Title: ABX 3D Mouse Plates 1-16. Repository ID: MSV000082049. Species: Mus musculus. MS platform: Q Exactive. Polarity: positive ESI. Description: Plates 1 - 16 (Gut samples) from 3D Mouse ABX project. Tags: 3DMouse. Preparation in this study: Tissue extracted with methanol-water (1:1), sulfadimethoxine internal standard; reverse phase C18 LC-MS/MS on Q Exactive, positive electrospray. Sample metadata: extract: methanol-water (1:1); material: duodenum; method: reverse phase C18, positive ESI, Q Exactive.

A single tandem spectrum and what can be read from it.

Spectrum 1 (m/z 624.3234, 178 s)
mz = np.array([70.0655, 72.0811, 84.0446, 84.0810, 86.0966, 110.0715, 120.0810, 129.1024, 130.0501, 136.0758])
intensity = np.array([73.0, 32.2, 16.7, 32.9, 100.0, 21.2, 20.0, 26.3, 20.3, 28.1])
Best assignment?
Composition C29H46N5O10+; not identified further. Class: Polypeptides. A better scan would help confirm this. Estimated probability 0.91.
Peak formulas, by exact mass: 70.0655 = C4H8N+; 72.0811 = C4H10N+; 84.0446 = C4H6NO+; 84.0810 = C5H10N+; 86.0966 = C5H12N+; 110.0715 = C5H8N3+; 120.0810 = C8H10N+; 130.0501 = C5H8NO3+; 136.0758 = C8H10NO+
